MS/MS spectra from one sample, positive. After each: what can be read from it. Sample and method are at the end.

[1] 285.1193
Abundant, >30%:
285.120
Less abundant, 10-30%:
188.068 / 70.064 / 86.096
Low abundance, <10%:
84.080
C14H18N2NaO3+; most likely C14H18N2O3 as [M+Na]+. No structure assigned. A better scan would help confirm this. Observed at 3.0 min.
Assigned peaks: 285.120 precursor; 188.068 C9H11NNaO2+ (loss of C5H7NO); 86.096 C5H12N+ (loss of C9H6NNaO3); 84.080 C5H10N+; 70.064 C4H8N+

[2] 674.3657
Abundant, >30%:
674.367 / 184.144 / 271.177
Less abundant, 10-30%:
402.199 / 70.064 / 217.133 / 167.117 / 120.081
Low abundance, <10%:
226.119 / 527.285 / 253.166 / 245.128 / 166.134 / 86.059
Low-mass fragments fit 167.117 C9H15N2O+, 70.064 C4H8N+. Possible markers: 70.064 (proline immonium). Observed at 3.6 min.

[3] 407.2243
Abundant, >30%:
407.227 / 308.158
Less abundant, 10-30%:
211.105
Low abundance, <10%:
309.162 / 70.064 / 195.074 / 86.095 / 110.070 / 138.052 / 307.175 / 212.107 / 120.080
Low-mass fragments fit 110.070 C5H8N3+, 86.095 C5H12N+, 70.064 C4H8N+. Observed at 3.7 min.

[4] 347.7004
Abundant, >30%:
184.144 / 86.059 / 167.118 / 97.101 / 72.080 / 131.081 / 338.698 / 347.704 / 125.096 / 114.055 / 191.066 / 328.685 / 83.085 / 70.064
Low-mass fragments fit 131.081 C5H11N2O2+, 125.096 C8H13O+, 114.055 C5H8NO2+, 97.101 C7H13+, 86.059 C4H8NO+, 83.085 C6H11+, 72.080 C4H10N+, 70.064 C4H8N+. Possible markers: 70.064 (proline immonium). Observed at 3.7 min.

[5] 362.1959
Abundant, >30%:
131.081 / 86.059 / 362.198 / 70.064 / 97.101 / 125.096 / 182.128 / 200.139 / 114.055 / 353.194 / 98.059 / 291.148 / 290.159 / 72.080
Low-mass fragments fit 131.081 C5H11N2O2+, 125.096 C8H13O+, 114.055 C5H8NO2+, 97.101 C7H13+, 86.059 C4H8NO+, 70.064 C4H8N+. Possible markers: 70.064 (proline immonium). Observed at 3.7 min.

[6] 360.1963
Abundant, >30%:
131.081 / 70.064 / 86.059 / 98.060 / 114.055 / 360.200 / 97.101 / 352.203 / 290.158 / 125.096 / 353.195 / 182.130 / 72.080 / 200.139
Low-mass fragments fit 131.081 C5H11N2O2+, 125.096 C8H13O+, 114.055 C5H8NO2+, 98.060 C5H8NO+, 97.101 C7H13+, 86.059 C4H8NO+, 72.080 C4H10N+, 70.064 C4H8N+. Possible markers: 70.064 (proline immonium). Observed at 3.7 min.

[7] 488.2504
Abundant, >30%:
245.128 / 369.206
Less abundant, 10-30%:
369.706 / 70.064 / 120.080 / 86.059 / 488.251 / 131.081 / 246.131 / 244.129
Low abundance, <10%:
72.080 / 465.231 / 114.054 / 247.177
Low-mass fragments fit 131.081 C5H11N2O2+, 114.054 C5H8NO2+, 86.059 C4H8NO+, 72.080 C4H10N+, 70.064 C4H8N+. Possible markers: 70.064 (proline immonium). Observed at 3.8 min.

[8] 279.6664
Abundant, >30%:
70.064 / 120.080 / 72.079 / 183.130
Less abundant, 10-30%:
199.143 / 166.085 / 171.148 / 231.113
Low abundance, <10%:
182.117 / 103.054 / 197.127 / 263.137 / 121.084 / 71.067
Low-mass fragments fit 70.064 C4H8N+. Possible markers: 70.064 (proline immonium). Observed at 5.3 min.

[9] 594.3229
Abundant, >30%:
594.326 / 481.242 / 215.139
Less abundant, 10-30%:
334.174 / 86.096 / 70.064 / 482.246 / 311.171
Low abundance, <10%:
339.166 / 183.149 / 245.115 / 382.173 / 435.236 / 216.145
Tentative composition C30H45N5NaO6+. Observed at 6.0 min.
Assigned peaks: 594.326 precursor; 334.174 C17H24N3O4+; 215.139 C13H20NaO+; 183.149 C10H19N2O+; 86.096 C5H12N+; 70.064 C4H8N+
Ranked candidates for C30H45N5O6 [M+Na]+: 0.13 CC(C)CC(NC(=O)C(Cc1ccccc1)NC(=O)C1CCCN1C(=O)C1CCCN1C(=O)C(N)C(C)C)C(=O)O; 0.87 other

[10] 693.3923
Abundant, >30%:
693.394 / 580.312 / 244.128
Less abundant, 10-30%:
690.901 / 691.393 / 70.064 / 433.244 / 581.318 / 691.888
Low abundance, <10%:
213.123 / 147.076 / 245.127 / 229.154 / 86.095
C35H54N6NaO7+; most likely C35H54N6O7 as [M+Na]+. No structure assigned. Another ion of the same compound would help confirm this. Observed at 6.5 min.
Assigned peaks: 693.394 precursor; 245.127 C14H17N2O2+; 213.123 C13H18NaO+; 147.076 C5H11N2O3+; 86.095 C5H12N+; 70.064 C4H8N+

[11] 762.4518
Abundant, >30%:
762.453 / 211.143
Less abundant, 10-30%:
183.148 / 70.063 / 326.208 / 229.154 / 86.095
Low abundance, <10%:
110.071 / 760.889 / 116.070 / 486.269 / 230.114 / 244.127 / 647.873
Low-mass fragments fit 116.070 C5H10NO2+, 110.071 C5H8N3+, 86.095 C5H12N+. Possible markers: 110.071 (histidine immonium), 86.095 (leucine or isoleucine immonium). Observed at 6.8 min.

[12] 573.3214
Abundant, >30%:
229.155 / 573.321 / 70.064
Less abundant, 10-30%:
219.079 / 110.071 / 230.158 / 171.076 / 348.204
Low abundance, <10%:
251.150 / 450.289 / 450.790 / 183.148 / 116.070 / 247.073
Low-mass fragments fit 116.070 C5H10NO2+, 70.064 C4H8N+. Possible markers: 70.064 (proline immonium). Observed at 7.5 min.

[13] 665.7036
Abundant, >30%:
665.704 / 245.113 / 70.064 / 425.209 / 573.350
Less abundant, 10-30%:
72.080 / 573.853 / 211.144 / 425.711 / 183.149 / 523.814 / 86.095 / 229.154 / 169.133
Low-mass fragments fit 86.095 C5H12N+, 72.080 C4H10N+, 70.064 C4H8N+. Possible markers: 86.095 (leucine or isoleucine immonium), 70.064 (proline immonium). Observed at 7.7 min.

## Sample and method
Organism or sample type: Burkholderia
Acquired on: impact
Sample: medium: LB; time: 48 h; strain: Burkholderia dolosa AU0645; extract: solid-phase extraction
Title: Burkholderia trimethoprim LB
